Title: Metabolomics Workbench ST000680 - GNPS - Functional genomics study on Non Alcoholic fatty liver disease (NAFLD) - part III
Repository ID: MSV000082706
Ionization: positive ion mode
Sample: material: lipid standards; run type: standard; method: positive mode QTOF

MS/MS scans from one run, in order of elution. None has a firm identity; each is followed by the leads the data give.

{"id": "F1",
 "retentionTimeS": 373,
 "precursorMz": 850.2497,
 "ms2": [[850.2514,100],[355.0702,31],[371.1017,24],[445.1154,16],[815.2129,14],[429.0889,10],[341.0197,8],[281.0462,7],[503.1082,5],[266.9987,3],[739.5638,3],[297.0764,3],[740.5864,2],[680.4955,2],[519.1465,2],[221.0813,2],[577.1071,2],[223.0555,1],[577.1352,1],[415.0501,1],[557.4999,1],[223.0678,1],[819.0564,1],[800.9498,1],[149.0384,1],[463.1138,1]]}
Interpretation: Reads as siloxane background ion.

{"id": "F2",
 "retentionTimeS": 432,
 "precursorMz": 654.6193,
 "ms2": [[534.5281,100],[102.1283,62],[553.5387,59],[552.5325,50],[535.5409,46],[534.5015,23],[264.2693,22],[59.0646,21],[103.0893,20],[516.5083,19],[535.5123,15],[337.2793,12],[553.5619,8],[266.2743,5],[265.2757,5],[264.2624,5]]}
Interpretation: Reads as inorganic or metal-containing ion.

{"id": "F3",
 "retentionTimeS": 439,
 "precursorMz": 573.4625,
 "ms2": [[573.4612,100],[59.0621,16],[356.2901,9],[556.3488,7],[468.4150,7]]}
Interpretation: Ion formula probably C35H66KO3+. Another ion of the same compound would help confirm this.

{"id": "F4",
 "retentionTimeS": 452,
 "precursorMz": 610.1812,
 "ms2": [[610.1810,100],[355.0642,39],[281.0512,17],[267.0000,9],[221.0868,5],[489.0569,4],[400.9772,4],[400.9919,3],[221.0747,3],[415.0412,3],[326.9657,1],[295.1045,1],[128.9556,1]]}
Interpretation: Reads as siloxane background ion.

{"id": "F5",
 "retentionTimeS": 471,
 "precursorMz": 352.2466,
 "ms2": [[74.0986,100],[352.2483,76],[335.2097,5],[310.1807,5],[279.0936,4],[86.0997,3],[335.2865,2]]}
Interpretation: The ion is C20H34NO4+. This scan alone may not settle the call.

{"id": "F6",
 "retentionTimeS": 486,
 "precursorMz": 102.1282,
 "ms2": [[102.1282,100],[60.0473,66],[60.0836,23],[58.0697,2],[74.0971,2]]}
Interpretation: Ion formula probably C6H16N+.

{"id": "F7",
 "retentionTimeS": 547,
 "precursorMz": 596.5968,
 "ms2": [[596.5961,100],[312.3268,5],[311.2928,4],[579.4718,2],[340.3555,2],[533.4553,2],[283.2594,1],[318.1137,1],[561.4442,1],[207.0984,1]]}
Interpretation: Ion formula probably C38H78NO3+.
Assigned peaks: 311.2928 = C20H39O2+; 312.3268 = C20H42NO+; 340.3555 = C22H46NO+; 596.5961 = C38H78NO3+ (precursor)

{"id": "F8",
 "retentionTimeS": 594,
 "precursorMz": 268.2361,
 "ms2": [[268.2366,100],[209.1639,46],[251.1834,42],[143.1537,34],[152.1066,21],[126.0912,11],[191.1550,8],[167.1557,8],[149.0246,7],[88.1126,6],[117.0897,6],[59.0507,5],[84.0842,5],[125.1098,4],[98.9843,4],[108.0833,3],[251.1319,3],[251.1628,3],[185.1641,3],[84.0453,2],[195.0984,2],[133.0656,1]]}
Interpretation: Mass differences fit C3H9N to 209.1639. Low-mass fragments fit 143.1537 C8H19N2+, 88.1126 C5H14N+. No formula scored well. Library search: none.

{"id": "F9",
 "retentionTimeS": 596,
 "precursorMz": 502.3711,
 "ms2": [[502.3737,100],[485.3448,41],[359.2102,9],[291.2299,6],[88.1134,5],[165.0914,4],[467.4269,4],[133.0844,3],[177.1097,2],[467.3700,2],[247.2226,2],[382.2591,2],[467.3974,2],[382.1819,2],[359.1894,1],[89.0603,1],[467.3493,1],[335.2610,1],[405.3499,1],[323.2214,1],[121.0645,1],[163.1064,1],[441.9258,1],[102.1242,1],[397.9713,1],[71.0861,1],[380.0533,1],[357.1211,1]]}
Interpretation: Ion formula probably C27H52NO7+. This scan alone may not settle the call.
Possible structures for C27H48O7 [M+NH4]+ (probability): CCCCCCC(C)(C)c1ccc(OCCOCCOCCOCCOCCOCCO)cc1: 0.07; CCCCCCCCCc1ccc(OCCOCCOCCOCCOCCOCCO)cc1: 0.06; not listed: 0.87
Assigned peaks: 165.0914 = C10H13O2+; 485.3448 = C27H49O7+; 502.3737 = C27H52NO7+ (precursor)

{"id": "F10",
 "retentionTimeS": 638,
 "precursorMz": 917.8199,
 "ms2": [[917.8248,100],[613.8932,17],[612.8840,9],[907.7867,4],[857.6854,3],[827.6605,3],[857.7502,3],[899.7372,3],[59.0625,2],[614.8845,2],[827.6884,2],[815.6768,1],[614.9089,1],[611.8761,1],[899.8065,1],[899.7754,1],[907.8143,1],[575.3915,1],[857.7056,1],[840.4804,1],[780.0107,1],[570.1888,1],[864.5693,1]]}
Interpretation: Ion formula probably C57H109N2O6+. Another ion of the same compound would help confirm this.

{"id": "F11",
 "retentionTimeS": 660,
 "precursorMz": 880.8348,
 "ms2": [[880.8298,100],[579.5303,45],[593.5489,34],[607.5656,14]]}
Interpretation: The ion is C55H110NO6+. Likely class: Glycerolipids.
Assigned peaks: 593.5489 = C38H73O4+; 607.5656 = C39H75O4+; 880.8298 = C55H110NO6+ (precursor)

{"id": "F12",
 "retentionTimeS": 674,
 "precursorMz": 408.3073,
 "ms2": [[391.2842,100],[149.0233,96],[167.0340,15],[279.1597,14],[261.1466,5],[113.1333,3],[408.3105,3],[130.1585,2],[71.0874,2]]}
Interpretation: C24H42NO4+; most likely C24H38O4 as [M+NH4]+. No structure assigned. Likely class: Benzene and substituted derivatives.
Possible structures for C24H38O4 [M+NH4]+ (probability): Bis(2-ethylhexyl) terephthalate, CCCCC(CC)COC(=O)c1ccc(C(=O)OCC(CC)CCCC)cc1: 0.30; bis(2-ethylhexyl) benzene-1,3-dicarboxylate, CCCCC(CC)COC(=O)c1cccc(C(=O)OCC(CC)CCCC)c1: 0.09; dioctyl benzene-1,4-dicarboxylate, CCCCCCCCOC(=O)c1ccc(C(=O)OCCCCCCCC)cc1: 0.06; bis(6-methylheptyl) benzene-1,3-dicarboxylate, CC(C)CCCCCOC(=O)c1cccc(C(=O)OCCCCCC(C)C)c1: 0.04; dioctyl benzene-1,3-dicarboxylate, CCCCCCCCOC(=O)c1cccc(C(=O)OCCCCCCCC)c1: 0.04; not listed: 0.47
Assigned peaks: 149.0233 = C8H5O3+; 167.0340 = C8H7O4+; 279.1597 = C16H23O4+; 391.2842 = C24H39O4+; 408.3105 = C24H42NO4+ (precursor)

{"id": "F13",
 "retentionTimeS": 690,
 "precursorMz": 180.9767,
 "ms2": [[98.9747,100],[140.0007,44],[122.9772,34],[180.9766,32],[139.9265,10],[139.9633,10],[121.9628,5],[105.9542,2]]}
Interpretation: Reads as inorganic or metal-containing ion.

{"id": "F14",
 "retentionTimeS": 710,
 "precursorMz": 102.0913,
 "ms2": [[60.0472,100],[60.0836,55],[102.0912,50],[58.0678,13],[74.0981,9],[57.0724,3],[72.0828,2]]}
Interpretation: Ion formula probably C5H12NO+.

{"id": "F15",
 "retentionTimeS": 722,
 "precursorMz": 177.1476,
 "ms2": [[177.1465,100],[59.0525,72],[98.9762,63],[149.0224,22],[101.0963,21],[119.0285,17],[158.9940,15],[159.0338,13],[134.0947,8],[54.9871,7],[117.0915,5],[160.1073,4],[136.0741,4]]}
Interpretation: Low-mass fragments fit 117.0915 C6H13O2+, 101.0963 C6H13O+. No formula scored well. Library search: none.
